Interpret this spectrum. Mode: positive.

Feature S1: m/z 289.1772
73.0649/8.40% [C4H9O+],81.0700/5.90% [C6H9+],95.0857/7.95% [C7H11+],105.0700/4.12% [C8H9+],107.0857/8.30% [C8H11+],109.1014/9.16% [C8H13+],119.0855/4.49% [C9H11+],121.1014/6.69% [C9H13+],123.1169/4.51% [C9H15+],133.1013/6.16% [C10H13+],135.1166/5.07% [C10H15+],145.1016/5.36% [C11H13+],147.1171/5.30% [C11H15+],159.1172/6.36% [C12H15+],161.1326/4.37% [C12H17+],173.1323/4.15% [C13H17+],187.1484/5.27% [C14H19+],215.1800/5.57% [C16H23+ loss of H3NaO3],229.1588/5.14% [C16H21O+ loss of H5NaO2],229.1953/6.95%,243.1746/13.24%,243.2107/9.09%,253.1951/4.41%,257.1535/8.37%,271.1694/26.07%,271.2056/11.41%,275.1648/5.98%,289.1779/100.00% [precursor]
The ion is C16H26NaO3+. This ion alone may not settle the call. (p = 0.95). RT 1136 s.

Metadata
MS platform: Q Exactive HF
Sample metadata: method: LC-HRMS Q Exactive HF, positive mode; material: river surface water; setting: river, Luxembourg monitoring; extract: solid-phase extraction (HLB disk), acetonitrile/water 10:90
Project: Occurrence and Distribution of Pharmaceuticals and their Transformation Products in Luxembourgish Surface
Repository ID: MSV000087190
